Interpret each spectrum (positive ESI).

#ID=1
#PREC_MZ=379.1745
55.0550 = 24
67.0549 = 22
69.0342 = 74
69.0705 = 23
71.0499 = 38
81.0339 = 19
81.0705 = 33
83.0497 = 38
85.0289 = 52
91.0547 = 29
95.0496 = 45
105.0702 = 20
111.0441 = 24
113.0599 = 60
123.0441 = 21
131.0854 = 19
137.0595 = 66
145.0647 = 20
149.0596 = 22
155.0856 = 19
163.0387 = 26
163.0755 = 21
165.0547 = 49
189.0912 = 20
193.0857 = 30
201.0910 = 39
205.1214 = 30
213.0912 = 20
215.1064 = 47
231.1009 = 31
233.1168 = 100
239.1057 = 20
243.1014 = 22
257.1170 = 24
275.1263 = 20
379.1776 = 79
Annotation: Ion C20H27O7+, likely [M+H]+ of C20H26O7; structure open. Collision energy 27.5.
Peak formulas, by exact mass: m/z 379.1776 C20H27O7+ precursor; m/z 257.1170 C16H17O3+; m/z 243.1014 C15H15O3+; m/z 233.1168 C14H17O3+; m/z 231.1009 C14H15O3+; m/z 215.1064 C14H15O2+; m/z 213.0912 C14H13O2+; m/z 201.0910 C13H13O2+; m/z 193.0857 C11H13O3+; m/z 189.0912 C12H13O2+; m/z 165.0547 C9H9O3+; m/z 163.0755 C10H11O2+; m/z 163.0387 C9H7O3+; m/z 155.0856 C12H11+; m/z 149.0596 C9H9O2+; m/z 145.0647 C10H9O+; m/z 137.0595 C8H9O2+; m/z 131.0854 C10H11+; m/z 123.0441 C7H7O2+; m/z 113.0599 C6H9O2+; m/z 111.0441 C6H7O2+; m/z 105.0702 C8H9+; m/z 95.0496 C6H7O+; m/z 91.0547 C7H7+; m/z 85.0289 C4H5O2+; m/z 83.0497 C5H7O+; m/z 81.0705 C6H9+; m/z 81.0339 C5H5O+; m/z 71.0499 C4H7O+; m/z 69.0705 C5H9+; m/z 69.0342 C4H5O+; m/z 67.0549 C5H7+; m/z 55.0550 C4H7+
Chance of each structure for C20H26O7 [M+H]+: CC=CC=CC(O)=C1C(=O)C2(C)C(=O)C(C)(O)C1C1(O)COC(CO)CC21 0.28; CC=CC1OC1C(O)=C1C(=O)C2(C)C(=O)C(C)(O)C1C1(O)COC(C)CC21 (in silico) 0.03; something else 0.69

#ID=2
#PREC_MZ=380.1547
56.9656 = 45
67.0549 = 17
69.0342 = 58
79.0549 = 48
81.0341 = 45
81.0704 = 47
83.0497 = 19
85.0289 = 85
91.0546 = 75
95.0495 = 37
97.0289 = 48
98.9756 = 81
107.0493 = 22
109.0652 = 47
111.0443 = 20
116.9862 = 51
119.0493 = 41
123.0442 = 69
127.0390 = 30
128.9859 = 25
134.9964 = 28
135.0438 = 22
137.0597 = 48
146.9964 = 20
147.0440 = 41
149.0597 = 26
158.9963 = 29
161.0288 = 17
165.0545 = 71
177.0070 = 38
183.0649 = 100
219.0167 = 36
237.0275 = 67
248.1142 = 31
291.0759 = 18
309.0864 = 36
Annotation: Tentatively catalpol, OCC1OC(OC2OC=CC3C(O)C4OC4(CO)C23)C(O)C(O)C1O or a related isomer (C15H22O10, [M+NH4]+). Collision energy 27.5.
Peak formulas, by exact mass: m/z 183.0649 C9H11O4+; m/z 165.0545 C9H9O3+; m/z 149.0597 C9H9O2+; m/z 147.0440 C9H7O2+; m/z 137.0597 C8H9O2+; m/z 135.0438 C8H7O2+; m/z 127.0390 C6H7O3+; m/z 123.0442 C7H7O2+; m/z 119.0493 C8H7O+; m/z 111.0443 C6H7O2+; m/z 109.0652 C7H9O+; m/z 107.0493 C7H7O+; m/z 97.0289 C5H5O2+; m/z 95.0495 C6H7O+; m/z 91.0546 C7H7+; m/z 85.0289 C4H5O2+; m/z 83.0497 C5H7O+; m/z 81.0704 C6H9+; m/z 81.0341 C5H5O+; m/z 79.0549 C6H7+; m/z 69.0342 C4H5O+; m/z 67.0549 C5H7+
Chance of each structure for C15H22O10 [M+NH4]+: catalpol, OCC1OC(OC2OC=CC3C(O)C4OC4(CO)C23)C(O)C(O)C1O 0.53; Antirrhinoside, CC12OC1C(O)C1(O)C=COC(OC3OC(CO)C(O)C(O)C3O)C12 0.12; Monomelittoside, OCC1=CC(O)C2(O)C=COC(OC3OC(CO)C(O)C(O)C3O)C12 0.05; OCC1OC(OCC23OC2C(O)C2C=COC(O)C23)C(O)C(O)C1O (in silico) 0.03; something else 0.27

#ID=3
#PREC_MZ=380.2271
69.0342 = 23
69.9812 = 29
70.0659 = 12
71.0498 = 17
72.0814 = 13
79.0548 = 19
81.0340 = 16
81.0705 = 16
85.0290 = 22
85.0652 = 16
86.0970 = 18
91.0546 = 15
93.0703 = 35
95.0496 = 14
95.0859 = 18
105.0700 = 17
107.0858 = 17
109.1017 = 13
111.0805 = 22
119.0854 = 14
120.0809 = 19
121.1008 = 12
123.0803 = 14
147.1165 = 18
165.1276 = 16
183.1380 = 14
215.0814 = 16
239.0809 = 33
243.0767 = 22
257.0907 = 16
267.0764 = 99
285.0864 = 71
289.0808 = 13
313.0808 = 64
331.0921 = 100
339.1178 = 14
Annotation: Tentative composition C17H34NO8+. The call may need more than this one scan. Some main peaks are unassigned, so the spectrum may be mixed. Collision energy 27.5.

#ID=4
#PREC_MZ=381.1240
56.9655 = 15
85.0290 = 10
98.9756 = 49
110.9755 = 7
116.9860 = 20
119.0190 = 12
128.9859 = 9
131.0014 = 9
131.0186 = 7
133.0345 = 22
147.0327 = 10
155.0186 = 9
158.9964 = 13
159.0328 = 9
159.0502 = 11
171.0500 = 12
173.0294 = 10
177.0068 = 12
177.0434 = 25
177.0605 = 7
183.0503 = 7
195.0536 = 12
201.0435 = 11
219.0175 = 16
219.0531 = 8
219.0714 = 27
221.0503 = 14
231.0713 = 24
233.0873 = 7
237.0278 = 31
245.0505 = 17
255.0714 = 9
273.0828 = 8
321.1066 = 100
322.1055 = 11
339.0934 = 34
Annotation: Mass differences fit C6H10O5 to 219.0714. Fragments with one fitting formula: 85.0290 C4H5O2+. Collision energy 27.5.

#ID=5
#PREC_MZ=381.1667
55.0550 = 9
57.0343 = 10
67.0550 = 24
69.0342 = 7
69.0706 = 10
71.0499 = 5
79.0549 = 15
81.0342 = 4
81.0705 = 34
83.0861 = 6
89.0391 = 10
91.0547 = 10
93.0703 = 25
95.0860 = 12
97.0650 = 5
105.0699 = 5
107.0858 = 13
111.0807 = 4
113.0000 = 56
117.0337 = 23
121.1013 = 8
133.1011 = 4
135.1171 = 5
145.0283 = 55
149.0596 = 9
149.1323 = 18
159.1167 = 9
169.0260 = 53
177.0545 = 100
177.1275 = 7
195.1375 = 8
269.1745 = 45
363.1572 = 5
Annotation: Ranked ion formulas (unconfirmed): C16H30O8P+ 0.77; C21H26NaO5+ 0.21. The first would be C16H29O8P as [M+H]+. Assuming C16H30O8P+: fragments: 363.1572 C16H28O7P+, 269.1745 C15H25O4+, 195.1375 C12H19O2+, 177.1275 C12H17O+, 177.0545 C10H9O3+, 169.0260 C4H10O5P+, 159.1167 C12H15+, 149.1323 C11H17+, 149.0596 C9H9O2+, 145.0283 C9H5O2+, 135.1171 C10H15+, 133.1011 C10H13+, 121.1013 C9H13+, 117.0337 C8H5O+, 113.0000 CH6O4P+, 111.0807 C7H11O+, 107.0858 C8H11+, 105.0699 C8H9+, 97.0650 C6H9O+, 95.0860 C7H11+, 93.0703 C7H9+, 91.0547 C7H7+, 89.0391 C7H5+, 83.0861 C6H11+, 81.0705 C6H9+, 81.0342 C5H5O+, 79.0549 C6H7+, 71.0499 C4H7O+, 69.0706 C5H9+, 69.0342 C4H5O+, 67.0550 C5H7+, 57.0343 C3H5O+, 55.0550 C4H7+. Collision energy 27.5.

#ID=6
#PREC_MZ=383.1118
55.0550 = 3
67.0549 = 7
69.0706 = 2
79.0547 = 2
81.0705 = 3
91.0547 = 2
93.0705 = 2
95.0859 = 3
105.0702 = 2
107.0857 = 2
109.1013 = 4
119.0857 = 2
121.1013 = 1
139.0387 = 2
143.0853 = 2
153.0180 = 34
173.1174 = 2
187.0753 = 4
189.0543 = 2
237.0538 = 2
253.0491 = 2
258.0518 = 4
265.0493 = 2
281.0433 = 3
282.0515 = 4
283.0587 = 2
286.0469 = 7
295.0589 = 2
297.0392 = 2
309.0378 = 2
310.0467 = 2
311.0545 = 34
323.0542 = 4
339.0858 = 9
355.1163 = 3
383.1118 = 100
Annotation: Ion C21H19O7+, likely [M+H]+ of C21H18O7; structure open. Collision energy 27.5.
Peak formulas, by exact mass: m/z 383.1118 C21H19O7+ precursor; m/z 339.0858 C19H15O6+ loss of C2H4O; m/z 323.0542 C18H11O6+ loss of C3H8O; m/z 311.0545 C17H11O6+ loss of C4H8O; m/z 297.0392 C16H9O6+ loss of C5H10O; m/z 286.0469 C15H10O6+•; m/z 265.0493 C16H9O4+; m/z 258.0518 C14H10O5+•; m/z 253.0491 C15H9O4+; m/z 237.0538 C15H9O3+; m/z 189.0543 C11H9O3+; m/z 187.0753 C12H11O2+; m/z 153.0180 C7H5O4+; m/z 143.0853 C11H11+; m/z 139.0387 C7H7O3+; m/z 121.1013 C9H13+; m/z 119.0857 C9H11+; m/z 107.0857 C8H11+; m/z 105.0702 C8H9+; m/z 95.0859 C7H11+; m/z 93.0705 C7H9+; m/z 91.0547 C7H7+; m/z 81.0705 C6H9+; m/z 79.0547 C6H7+; m/z 69.0706 C5H9+; m/z 67.0549 C5H7+; m/z 55.0550 C4H7+

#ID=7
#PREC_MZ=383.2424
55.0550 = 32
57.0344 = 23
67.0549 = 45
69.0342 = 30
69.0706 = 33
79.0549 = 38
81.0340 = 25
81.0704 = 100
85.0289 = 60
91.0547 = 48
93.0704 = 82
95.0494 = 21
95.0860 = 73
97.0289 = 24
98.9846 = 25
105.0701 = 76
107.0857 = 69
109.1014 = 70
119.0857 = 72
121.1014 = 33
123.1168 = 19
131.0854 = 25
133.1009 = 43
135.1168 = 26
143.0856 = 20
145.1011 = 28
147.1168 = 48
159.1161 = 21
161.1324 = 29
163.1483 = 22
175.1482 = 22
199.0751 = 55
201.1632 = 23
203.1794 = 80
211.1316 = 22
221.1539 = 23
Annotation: Ion C21H35O6+, likely [M+H]+ of C21H34O6; structure open. Collision energy 27.5.
Peak formulas, by exact mass: m/z 221.1539 C14H21O2+; m/z 203.1794 C15H23+; m/z 201.1632 C15H21+; m/z 199.0751 C13H11O2+; m/z 175.1482 C13H19+; m/z 163.1483 C12H19+; m/z 161.1324 C12H17+; m/z 159.1161 C12H15+; m/z 147.1168 C11H15+; m/z 145.1011 C11H13+; m/z 143.0856 C11H11+; m/z 135.1168 C10H15+; m/z 133.1009 C10H13+; m/z 131.0854 C10H11+; m/z 123.1168 C9H15+; m/z 121.1014 C9H13+; m/z 119.0857 C9H11+; m/z 109.1014 C8H13+; m/z 107.0857 C8H11+; m/z 105.0701 C8H9+; m/z 97.0289 C5H5O2+; m/z 95.0860 C7H11+; m/z 95.0494 C6H7O+; m/z 93.0704 C7H9+; m/z 91.0547 C7H7+; m/z 85.0289 C4H5O2+; m/z 81.0704 C6H9+; m/z 81.0340 C5H5O+; m/z 79.0549 C6H7+; m/z 69.0706 C5H9+; m/z 69.0342 C4H5O+; m/z 67.0549 C5H7+; m/z 57.0344 C3H5O+; m/z 55.0550 C4H7+

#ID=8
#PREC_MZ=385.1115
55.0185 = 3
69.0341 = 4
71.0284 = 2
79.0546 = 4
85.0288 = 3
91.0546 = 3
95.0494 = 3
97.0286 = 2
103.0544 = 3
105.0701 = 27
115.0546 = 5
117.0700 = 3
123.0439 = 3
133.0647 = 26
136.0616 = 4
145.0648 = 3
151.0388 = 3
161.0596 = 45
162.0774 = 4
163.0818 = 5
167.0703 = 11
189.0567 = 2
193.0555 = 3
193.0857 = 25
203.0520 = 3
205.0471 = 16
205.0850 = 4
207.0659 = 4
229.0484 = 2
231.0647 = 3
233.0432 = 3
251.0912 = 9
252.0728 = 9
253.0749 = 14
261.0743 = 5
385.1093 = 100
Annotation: Fragments with one fitting formula: 162.0774 C7H8N5+, 136.0616 C5H6N5+, 123.0439 C7H7O2+, 117.0700 C9H9+, 115.0546 C9H7+, 105.0701 C8H9+, 103.0544 C8H7+, 97.0286 C5H5O2+, 95.0494 C6H7O+, 91.0546 C7H7+, 85.0288 C4H5O2+, 79.0546 C6H7+. Collision energy 27.5.

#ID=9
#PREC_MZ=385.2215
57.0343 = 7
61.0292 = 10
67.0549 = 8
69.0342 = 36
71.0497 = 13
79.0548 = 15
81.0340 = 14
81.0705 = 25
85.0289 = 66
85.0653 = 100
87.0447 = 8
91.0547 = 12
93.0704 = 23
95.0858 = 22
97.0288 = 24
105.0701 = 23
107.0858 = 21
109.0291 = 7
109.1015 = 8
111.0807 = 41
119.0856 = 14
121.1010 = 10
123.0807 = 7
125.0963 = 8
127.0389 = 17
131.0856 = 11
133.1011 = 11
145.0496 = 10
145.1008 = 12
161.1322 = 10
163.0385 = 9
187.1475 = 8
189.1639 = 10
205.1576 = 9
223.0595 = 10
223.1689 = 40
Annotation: Ion C20H33O7+, likely [M+H]+ of C20H32O7; structure open. Collision energy 27.5.
Peak formulas, by exact mass: m/z 223.1689 C14H23O2+; m/z 189.1639 C14H21+; m/z 187.1475 C14H19+; m/z 163.0385 C9H7O3+; m/z 161.1322 C12H17+; m/z 145.1008 C11H13+; m/z 145.0496 C6H9O4+; m/z 133.1011 C10H13+; m/z 131.0856 C10H11+; m/z 127.0389 C6H7O3+; m/z 125.0963 C8H13O+; m/z 123.0807 C8H11O+; m/z 121.1010 C9H13+; m/z 119.0856 C9H11+; m/z 111.0807 C7H11O+; m/z 109.1015 C8H13+; m/z 109.0291 C6H5O2+; m/z 107.0858 C8H11+; m/z 105.0701 C8H9+; m/z 97.0288 C5H5O2+; m/z 95.0858 C7H11+; m/z 93.0704 C7H9+; m/z 91.0547 C7H7+; m/z 87.0447 C4H7O2+; m/z 85.0653 C5H9O+; m/z 85.0289 C4H5O2+; m/z 81.0705 C6H9+; m/z 81.0340 C5H5O+; m/z 79.0548 C6H7+; m/z 71.0497 C4H7O+; m/z 69.0342 C4H5O+; m/z 67.0549 C5H7+; m/z 61.0292 C2H5O2+; m/z 57.0343 C3H5O+
Chance of each structure for C20H32O7 [M+H]+: CC(=O)C1CC1C1=C(C)CC(OC2OC(CO)C(O)C(O)C2O)CC1(C)C 0.08; C=C(C)C1CCC2=C(C1)C(C)C(OC1OC(CO)C(O)C(O)C1O)C(O)C2 0.07; C=C(C)C1CCC2=C(C1)C(C)C(O)C(OC1OC(CO)C(O)C(O)C1O)C2 0.04; something else 0.81

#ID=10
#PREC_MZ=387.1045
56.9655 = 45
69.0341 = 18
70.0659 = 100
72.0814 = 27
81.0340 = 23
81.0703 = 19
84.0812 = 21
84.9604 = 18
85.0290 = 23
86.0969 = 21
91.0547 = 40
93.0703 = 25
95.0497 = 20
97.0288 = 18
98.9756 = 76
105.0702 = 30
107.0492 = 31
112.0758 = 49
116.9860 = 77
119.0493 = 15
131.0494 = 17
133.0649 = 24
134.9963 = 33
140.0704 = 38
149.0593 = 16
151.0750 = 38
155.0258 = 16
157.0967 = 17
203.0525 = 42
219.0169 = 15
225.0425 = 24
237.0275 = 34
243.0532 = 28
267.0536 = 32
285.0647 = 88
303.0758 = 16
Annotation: Fragments with one fitting formula: 157.0967 C7H13N2O2+, 140.0704 C7H10NO2+, 112.0758 C6H10NO+, 107.0492 C7H7O+, 105.0702 C8H9+, 97.0288 C5H5O2+, 95.0497 C6H7O+, 93.0703 C7H9+, 91.0547 C7H7+, 86.0969 C5H12N+, 85.0290 C4H5O2+, 84.0812 C5H10N+, 81.0703 C6H9+, 81.0340 C5H5O+, 69.0341 C4H5O+. Commonly read as 91.0547 (benzyl or tropylium), 86.0969 (leucine or isoleucine immonium), 84.0812 (lysine or pipecolate immonium), though other structures fit. Collision energy 27.5.

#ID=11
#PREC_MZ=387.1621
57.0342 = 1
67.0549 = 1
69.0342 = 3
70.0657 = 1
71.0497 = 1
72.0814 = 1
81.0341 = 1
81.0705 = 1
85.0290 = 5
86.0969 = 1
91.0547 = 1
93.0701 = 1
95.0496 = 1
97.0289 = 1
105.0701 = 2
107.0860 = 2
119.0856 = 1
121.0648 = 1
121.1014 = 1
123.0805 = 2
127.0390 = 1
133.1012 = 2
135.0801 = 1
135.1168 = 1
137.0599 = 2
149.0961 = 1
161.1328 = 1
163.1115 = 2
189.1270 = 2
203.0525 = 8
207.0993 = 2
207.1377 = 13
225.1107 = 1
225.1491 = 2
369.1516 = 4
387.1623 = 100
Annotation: Mass differences fit H2O to 369.1516, C6H12O6 to 207.0993. Fragments with one fitting formula: 163.1115 C11H15O+, 161.1328 C12H17+, 149.0961 C10H13O+, 137.0599 C8H9O2+, 135.1168 C10H15+, 135.0801 C9H11O+, 133.1012 C10H13+, 127.0390 C6H7O3+, 123.0805 C8H11O+, 121.1014 C9H13+, 121.0648 C8H9O+, 119.0856 C9H11+, 107.0860 C8H11+, 105.0701 C8H9+, 97.0289 C5H5O2+, 95.0496 C6H7O+, 93.0701 C7H9+, 91.0547 C7H7+, 86.0969 C5H12N+, 85.0290 C4H5O2+, 81.0341 C5H5O+, 71.0497 C4H7O+. Collision energy 27.5.

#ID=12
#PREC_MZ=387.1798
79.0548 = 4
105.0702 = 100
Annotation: Tentative composition C22H27O6+. Collision energy 27.5.
Peak formulas, by exact mass: m/z 105.0702 C8H9+; m/z 79.0548 C6H7+

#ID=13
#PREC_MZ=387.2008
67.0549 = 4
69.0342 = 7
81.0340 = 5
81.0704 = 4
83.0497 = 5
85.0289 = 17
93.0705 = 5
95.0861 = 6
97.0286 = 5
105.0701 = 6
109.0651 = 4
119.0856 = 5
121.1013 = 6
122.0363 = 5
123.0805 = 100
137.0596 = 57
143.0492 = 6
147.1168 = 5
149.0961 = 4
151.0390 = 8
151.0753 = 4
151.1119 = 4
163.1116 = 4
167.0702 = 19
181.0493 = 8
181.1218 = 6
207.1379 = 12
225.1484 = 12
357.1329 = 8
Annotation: Ion C19H31O8+, likely [M+H]+ of C19H30O8; structure open. Collision energy 27.5.
Peak formulas, by exact mass: m/z 225.1484 C13H21O3+; m/z 207.1379 C13H19O2+; m/z 181.1218 C11H17O2+; m/z 181.0493 C9H9O4+; m/z 167.0702 C9H11O3+; m/z 163.1116 C11H15O+; m/z 151.1119 C10H15O+; m/z 151.0753 C9H11O2+; m/z 151.0390 C8H7O3+; m/z 149.0961 C10H13O+; m/z 147.1168 C11H15+; m/z 143.0492 C10H7O+; m/z 137.0596 C8H9O2+; m/z 123.0805 C8H11O+; m/z 121.1013 C9H13+; m/z 119.0856 C9H11+; m/z 109.0651 C7H9O+; m/z 105.0701 C8H9+; m/z 97.0286 C5H5O2+; m/z 95.0861 C7H11+; m/z 93.0705 C7H9+; m/z 85.0289 C4H5O2+; m/z 83.0497 C5H7O+; m/z 81.0704 C6H9+; m/z 81.0340 C5H5O+; m/z 69.0342 C4H5O+; m/z 67.0549 C5H7+

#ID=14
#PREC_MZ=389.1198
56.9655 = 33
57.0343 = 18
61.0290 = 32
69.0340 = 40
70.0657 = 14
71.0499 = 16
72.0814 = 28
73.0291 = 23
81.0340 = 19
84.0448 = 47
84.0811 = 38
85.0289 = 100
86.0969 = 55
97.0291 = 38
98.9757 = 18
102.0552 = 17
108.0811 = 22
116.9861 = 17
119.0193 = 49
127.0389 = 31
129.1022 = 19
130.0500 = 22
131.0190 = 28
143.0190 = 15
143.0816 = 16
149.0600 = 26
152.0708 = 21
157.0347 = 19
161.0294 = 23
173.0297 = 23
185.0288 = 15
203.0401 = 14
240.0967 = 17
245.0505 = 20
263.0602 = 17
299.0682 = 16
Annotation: Fragments with one fitting formula: 152.0708 C8H10NO2+, 143.0816 C6H11N2O2+, 130.0500 C5H8NO3+, 129.1022 C6H13N2O+, 127.0389 C6H7O3+, 108.0811 C7H10N+, 102.0552 C4H8NO2+, 86.0969 C5H12N+, 85.0289 C4H5O2+, 84.0811 C5H10N+, 84.0448 C4H6NO+, 81.0340 C5H5O+, 69.0340 C4H5O+. Commonly read as 86.0969 (leucine or isoleucine immonium), 84.0811 (lysine or pipecolate immonium), 84.0448 (glutamate or glutamine fragment), though other structures fit. Collision energy 27.5.

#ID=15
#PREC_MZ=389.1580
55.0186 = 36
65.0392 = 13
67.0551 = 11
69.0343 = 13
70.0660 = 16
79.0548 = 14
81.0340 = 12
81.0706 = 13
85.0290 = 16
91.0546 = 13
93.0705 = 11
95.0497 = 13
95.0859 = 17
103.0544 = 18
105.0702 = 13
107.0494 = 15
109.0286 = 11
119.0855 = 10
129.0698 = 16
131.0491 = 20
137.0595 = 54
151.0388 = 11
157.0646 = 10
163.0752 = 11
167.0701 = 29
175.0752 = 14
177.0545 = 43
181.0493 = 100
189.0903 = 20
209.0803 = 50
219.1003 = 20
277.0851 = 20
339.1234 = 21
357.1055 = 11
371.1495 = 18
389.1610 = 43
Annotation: Fragments with one fitting formula: 129.0698 C10H9+, 119.0855 C9H11+, 109.0286 C6H5O2+, 107.0494 C7H7O+, 105.0702 C8H9+, 103.0544 C8H7+, 95.0859 C7H11+, 95.0497 C6H7O+, 91.0546 C7H7+, 85.0290 C4H5O2+, 81.0340 C5H5O+, 79.0548 C6H7+. Collision energy 27.5.

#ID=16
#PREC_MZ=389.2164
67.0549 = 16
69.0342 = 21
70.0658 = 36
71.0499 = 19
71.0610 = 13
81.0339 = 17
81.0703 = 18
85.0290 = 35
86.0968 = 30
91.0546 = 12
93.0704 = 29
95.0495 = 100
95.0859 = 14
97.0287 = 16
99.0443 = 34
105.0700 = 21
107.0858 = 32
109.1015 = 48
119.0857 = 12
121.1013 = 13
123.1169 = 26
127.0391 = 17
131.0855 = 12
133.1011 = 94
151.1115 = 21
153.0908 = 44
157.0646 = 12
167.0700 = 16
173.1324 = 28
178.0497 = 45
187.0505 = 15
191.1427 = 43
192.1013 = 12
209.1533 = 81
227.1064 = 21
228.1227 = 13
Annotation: Mass differences fit C6H12O6 to 209.1533. Fragments with one fitting formula: 173.1324 C13H17+, 151.1115 C10H15O+, 133.1011 C10H13+, 131.0855 C10H11+, 127.0391 C6H7O3+, 123.1169 C9H15+, 121.1013 C9H13+, 119.0857 C9H11+, 109.1015 C8H13+, 107.0858 C8H11+, 105.0700 C8H9+, 99.0443 C5H7O2+, 97.0287 C5H5O2+, 95.0859 C7H11+, 95.0495 C6H7O+, 93.0704 C7H9+, 91.0546 C7H7+, 86.0968 C5H12N+, 85.0290 C4H5O2+, 81.0703 C6H9+, 81.0339 C5H5O+. Commonly read as 86.0968 (leucine or isoleucine immonium), though other structures fit. Collision energy 27.5.

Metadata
Source given for the study: Catalpa ovata
MS platform: Q Exactive
Project: Reference metabolome of Catalpa ovata, several tissues, redundant spectra removed
